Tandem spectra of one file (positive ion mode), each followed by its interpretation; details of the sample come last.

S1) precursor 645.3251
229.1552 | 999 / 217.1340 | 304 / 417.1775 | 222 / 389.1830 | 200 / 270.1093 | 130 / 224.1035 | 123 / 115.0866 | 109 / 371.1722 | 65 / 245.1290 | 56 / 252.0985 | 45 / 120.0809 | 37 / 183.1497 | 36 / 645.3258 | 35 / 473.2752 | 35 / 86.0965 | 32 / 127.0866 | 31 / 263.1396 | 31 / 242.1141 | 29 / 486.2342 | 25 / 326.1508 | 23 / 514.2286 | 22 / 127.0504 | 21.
Fragments with one fitting formula: 115.0866 C5H11N2O+. Ranked ion formulas (unconfirmed): C31H45N6O9+ (100% of fragment height). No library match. Retention 5.2 min.

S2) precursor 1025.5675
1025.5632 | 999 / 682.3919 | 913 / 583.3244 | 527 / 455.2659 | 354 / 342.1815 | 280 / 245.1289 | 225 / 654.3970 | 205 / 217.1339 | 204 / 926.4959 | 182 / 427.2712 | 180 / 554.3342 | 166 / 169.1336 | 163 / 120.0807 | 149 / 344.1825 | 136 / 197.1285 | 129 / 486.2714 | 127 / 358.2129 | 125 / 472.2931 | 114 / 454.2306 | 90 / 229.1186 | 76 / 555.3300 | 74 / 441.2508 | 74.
Tentative composition C50H77N10O13+. (p = 0.51). Retention 5.3 min.
Annotated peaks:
1025.5632 = C50H77N10O13+ precursor
926.4959 = C45H68N9O12+
427.2712 = C24H35N4O3+
358.2129 = C20H28N3O3+
342.1815 = C19H24N3O3+
245.1289 = C14H17N2O2+
229.1186 = C10H17N2O4+
217.1339 = C13H17N2O+
197.1285 = C10H17N2O2+
169.1336 = C9H17N2O+
120.0807 = C8H10N+

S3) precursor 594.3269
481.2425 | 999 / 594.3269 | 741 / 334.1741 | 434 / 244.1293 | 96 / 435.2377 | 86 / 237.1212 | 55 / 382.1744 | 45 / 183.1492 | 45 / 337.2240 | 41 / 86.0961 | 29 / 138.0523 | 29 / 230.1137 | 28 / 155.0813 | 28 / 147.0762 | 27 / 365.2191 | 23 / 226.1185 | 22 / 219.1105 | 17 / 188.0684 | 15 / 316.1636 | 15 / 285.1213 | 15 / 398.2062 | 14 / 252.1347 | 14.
[M+Na]+ of C30H45N5O6; a weak lead is CC(C)CC(NC(=O)C(Cc1ccccc1)NC(=O)C1CCCN1C(=O)C1CCCN1C(=O)C(N)C(C)C)C(=O)O or something close to it. Likely class: Polypeptides. (p = 0.52). Retention 5.3 min.
Annotated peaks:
594.3269 = C30H45N5NaO6+ precursor
481.2425 = C24H34N4NaO5+
382.1744 = C19H25N3NaO4+
334.1741 = C15H25N3NaO4+
244.1293 = C10H18N3O4+
237.1212 = C10H18N2NaO3+
183.1492 = C10H19N2O+
Ranked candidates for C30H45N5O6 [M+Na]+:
CC(C)CC(NC(=O)C(Cc1ccccc1)NC(=O)C1CCCN1C(=O)C1CCCN1C(=O)C(N)C(C)C)C(=O)O (0.37)
CCC(C)C(NC(=O)C(Cc1ccccc1)NC(=O)C1CCCN1C(=O)C1CCCN1C(=O)C(N)C(C)C)C(=O)O (in silico) (0.07)
other (0.56)

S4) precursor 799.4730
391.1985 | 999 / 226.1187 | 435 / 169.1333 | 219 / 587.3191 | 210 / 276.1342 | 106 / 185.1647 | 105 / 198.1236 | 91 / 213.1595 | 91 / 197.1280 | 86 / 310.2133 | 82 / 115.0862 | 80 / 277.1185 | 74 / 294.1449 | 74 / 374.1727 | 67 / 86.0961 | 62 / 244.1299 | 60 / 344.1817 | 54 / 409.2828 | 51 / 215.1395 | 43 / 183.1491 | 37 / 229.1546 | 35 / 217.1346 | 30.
C40H63N8O9+; most likely C40H62N8O9 as [M+H]+. No structure assigned. (p = 0.88). Retention 5.3 min.
Annotated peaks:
587.3191 = C29H43N6O7+
310.2133 = C16H28N3O3+
294.1449 = C14H20N3O4+
277.1185 = C14H17N2O4+
276.1342 = C14H18N3O3+
226.1187 = C10H16N3O3+
215.1395 = C10H19N2O3+
213.1595 = C11H21N2O2+
198.1236 = C9H16N3O2+
197.1280 = C10H17N2O2+
185.1647 = C10H21N2O+
169.1333 = C9H17N2O+
115.0862 = C5H11N2O+
86.0961 = C5H12N+

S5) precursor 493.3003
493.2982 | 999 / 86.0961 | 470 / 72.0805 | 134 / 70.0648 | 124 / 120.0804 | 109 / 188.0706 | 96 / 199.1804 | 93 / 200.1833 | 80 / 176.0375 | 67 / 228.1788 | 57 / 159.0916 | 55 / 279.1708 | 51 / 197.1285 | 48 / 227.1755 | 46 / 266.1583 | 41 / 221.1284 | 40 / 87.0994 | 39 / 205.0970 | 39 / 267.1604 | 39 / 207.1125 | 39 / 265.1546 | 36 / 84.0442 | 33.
Fragments with one fitting formula: 159.0916 C10H11N2+, 120.0804 C8H10N+, 86.0961 C5H12N+, 84.0442 C4H6NO+, 72.0805 C4H10N+, 70.0648 C4H8N+. Possible markers: 120.0804 (phenylalanine immonium), 86.0961 (leucine or isoleucine immonium), 70.0648 (proline immonium). Formula: undetermined. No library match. Retention 5.3 min.

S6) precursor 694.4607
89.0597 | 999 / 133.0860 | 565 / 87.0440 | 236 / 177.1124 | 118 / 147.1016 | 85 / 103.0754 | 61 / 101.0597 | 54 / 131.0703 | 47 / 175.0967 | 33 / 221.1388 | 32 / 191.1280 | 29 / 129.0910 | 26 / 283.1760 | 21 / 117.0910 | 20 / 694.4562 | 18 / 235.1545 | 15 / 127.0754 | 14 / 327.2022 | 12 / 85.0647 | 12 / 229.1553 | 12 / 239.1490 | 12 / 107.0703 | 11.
C31H68NO15+; most likely C31H64O15 as [M+NH4]+. No structure assigned. Likely class: Organooxygen compounds. (p = 0.85). Retention 5.5 min.
Annotated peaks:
694.4562 = C31H68NO15+ precursor
177.1124 = C8H17O4+
147.1016 = C7H15O3+
131.0703 = C6H11O3+
103.0754 = C5H11O2+
101.0597 = C5H9O2+
89.0597 = C4H9O2+
87.0440 = C4H7O2+

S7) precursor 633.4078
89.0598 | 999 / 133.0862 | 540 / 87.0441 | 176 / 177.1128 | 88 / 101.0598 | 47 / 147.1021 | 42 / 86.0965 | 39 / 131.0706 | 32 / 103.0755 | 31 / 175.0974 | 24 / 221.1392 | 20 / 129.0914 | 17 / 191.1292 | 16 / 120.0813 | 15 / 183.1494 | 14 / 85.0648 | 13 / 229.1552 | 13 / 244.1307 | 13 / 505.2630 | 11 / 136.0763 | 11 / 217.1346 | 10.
Tentative composition C29H61O14+. Likely class: Organooxygen compounds. (p = 0.72). Retention 5.5 min.
Annotated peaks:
177.1128 = C8H17O4+
147.1021 = C7H15O3+
101.0598 = C5H9O2+
89.0598 = C4H9O2+
87.0441 = C4H7O2+

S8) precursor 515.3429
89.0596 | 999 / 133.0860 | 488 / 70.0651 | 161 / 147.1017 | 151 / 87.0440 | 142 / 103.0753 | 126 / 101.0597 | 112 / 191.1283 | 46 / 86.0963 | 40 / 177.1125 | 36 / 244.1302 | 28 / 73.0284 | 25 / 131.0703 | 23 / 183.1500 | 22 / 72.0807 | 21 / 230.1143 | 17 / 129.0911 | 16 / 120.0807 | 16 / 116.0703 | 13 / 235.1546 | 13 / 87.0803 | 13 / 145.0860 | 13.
Fragments with one fitting formula: 147.1017 C7H15O3+, 103.0753 C5H11O2+, 101.0597 C5H9O2+, 89.0596 C4H9O2+, 87.0440 C4H7O2+, 70.0651 C4H8N+. Possible markers: 89.0596 (polyethylene glycol unit), 70.0651 (proline immonium). Formula: undetermined. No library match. Retention 5.5 min.

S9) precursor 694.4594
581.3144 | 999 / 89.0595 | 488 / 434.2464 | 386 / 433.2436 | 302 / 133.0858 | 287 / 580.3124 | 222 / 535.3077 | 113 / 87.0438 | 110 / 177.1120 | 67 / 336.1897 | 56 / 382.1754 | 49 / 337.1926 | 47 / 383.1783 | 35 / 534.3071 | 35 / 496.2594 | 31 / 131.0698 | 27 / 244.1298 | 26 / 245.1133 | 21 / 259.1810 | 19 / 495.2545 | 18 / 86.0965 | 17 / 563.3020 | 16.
Tentative composition C31H68NO15+. A better scan would help confirm this. Retention 5.7 min.

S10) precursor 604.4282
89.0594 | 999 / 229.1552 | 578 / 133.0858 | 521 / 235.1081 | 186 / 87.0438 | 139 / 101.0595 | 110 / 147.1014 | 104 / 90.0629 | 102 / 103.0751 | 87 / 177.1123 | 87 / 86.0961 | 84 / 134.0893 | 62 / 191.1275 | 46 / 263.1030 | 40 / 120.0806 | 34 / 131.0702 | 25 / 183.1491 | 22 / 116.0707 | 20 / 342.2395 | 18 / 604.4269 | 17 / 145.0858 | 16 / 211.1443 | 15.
C28H62NO12+; most likely C28H58O12 as [M+NH4]+. No structure assigned. (p = 0.85). Retention 5.7 min.
Annotated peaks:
604.4269 = C28H62NO12+ precursor
191.1275 = C9H19O4+
177.1123 = C8H17O4+
147.1014 = C7H15O3+
103.0751 = C5H11O2+
101.0595 = C5H9O2+
89.0594 = C4H9O2+
87.0438 = C4H7O2+

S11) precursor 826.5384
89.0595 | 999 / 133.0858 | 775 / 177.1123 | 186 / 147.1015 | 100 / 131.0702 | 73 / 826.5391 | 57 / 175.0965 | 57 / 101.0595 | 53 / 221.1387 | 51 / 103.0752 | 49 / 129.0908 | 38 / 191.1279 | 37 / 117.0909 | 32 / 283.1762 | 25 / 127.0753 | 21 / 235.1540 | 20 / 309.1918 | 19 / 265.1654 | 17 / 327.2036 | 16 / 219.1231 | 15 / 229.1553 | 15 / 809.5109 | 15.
C37H80NO18+; most likely C37H76O18 as [M+NH4]+. No structure assigned. Likely class: Organooxygen compounds. (p = 0.76). Retention 5.7 min.
Annotated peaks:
826.5391 = C37H80NO18+ precursor
221.1387 = C10H21O5+
177.1123 = C8H17O4+
175.0965 = C8H15O4+
147.1015 = C7H15O3+
131.0702 = C6H11O3+
103.0752 = C5H11O2+
101.0595 = C5H9O2+
89.0595 = C4H9O2+
Ranked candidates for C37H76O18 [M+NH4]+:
CCCOCCOCCOCCOCCOCCOCCOCCOCCOCCOCCOCCOCCOCCOCCOCCOCCOCCO (0.30)
other (0.70)

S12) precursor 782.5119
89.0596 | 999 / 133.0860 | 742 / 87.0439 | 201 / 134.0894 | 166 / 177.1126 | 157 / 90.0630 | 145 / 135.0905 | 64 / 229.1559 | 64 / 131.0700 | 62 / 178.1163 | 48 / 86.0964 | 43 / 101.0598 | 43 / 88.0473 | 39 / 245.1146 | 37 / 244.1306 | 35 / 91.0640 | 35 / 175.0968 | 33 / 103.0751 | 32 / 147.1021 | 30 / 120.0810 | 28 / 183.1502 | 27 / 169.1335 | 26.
Tentative composition C35H76NO17+. (p = 0.63). Retention 5.7 min.
Annotated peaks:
177.1126 = C8H17O4+
131.0700 = C6H11O3+
101.0598 = C5H9O2+
89.0596 = C4H9O2+
87.0439 = C4H7O2+

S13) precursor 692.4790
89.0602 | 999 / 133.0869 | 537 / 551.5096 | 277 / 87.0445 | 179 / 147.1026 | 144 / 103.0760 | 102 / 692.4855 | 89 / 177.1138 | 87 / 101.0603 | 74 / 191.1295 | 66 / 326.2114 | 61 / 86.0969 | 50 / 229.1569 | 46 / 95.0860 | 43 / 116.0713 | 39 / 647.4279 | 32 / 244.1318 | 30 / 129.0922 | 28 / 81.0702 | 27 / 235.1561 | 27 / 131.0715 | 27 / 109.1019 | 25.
C32H70NO14+; most likely C32H66O14 as [M+NH4]+. No structure assigned. Likely class: Organooxygen compounds. (p = 0.78). Retention 5.8 min.
Annotated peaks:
692.4855 = C32H70NO14+ precursor
326.2114 = C21H28NO2+
147.1026 = C7H15O3+
103.0760 = C5H11O2+
101.0603 = C5H9O2+
95.0860 = C7H11+
89.0602 = C4H9O2+
87.0445 = C4H7O2+

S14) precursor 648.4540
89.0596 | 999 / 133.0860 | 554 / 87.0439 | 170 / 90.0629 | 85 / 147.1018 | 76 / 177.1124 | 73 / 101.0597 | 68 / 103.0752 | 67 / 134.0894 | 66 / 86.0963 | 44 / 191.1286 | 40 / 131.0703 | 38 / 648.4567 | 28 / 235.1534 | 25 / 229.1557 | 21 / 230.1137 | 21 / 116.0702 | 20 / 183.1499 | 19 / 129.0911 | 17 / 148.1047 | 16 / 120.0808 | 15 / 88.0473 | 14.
C30H66NO13+; most likely C30H62O13 as [M+NH4]+. No structure assigned. Likely class: Organooxygen compounds. (p = 0.75). Retention 5.8 min.
Annotated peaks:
648.4567 = C30H66NO13+ precursor
191.1286 = C9H19O4+
177.1124 = C8H17O4+
147.1018 = C7H15O3+
103.0752 = C5H11O2+
101.0597 = C5H9O2+
89.0596 = C4H9O2+
87.0439 = C4H7O2+
Ranked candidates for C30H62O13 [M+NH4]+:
CC(CO)OCC(C)OCC(C)OCC(C)OCC(C)OCC(C)OCCOCCOCCOCCOCCOCCO (in silico) (0.10)
CCCCCCOCCOCCOCCOCCOCCOCCOCCOCCOCCOCCOCCOCCO (0.03)
other (0.87)

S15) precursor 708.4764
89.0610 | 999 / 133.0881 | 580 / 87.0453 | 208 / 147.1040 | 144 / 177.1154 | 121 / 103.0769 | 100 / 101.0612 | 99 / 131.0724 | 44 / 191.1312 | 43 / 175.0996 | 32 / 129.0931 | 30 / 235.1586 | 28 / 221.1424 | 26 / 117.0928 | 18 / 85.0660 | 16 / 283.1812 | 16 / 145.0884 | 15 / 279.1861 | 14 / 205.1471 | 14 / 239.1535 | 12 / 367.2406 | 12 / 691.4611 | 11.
Tentative composition C32H70NO15+. Another ion of the same compound would help confirm this. Retention 5.8 min.

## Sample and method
Sample origin: Escherichia coli
Acquired on: Orbitrap ID-X
Study design: Lasso peptide biosynthetic gene clusters were expressed in heterologous hosts (Burkholderia, Escherichia coli, Streptomyces coelicolor). Cultures were grown in different media and extracted with several methods, with empty-vector strains as controls.
This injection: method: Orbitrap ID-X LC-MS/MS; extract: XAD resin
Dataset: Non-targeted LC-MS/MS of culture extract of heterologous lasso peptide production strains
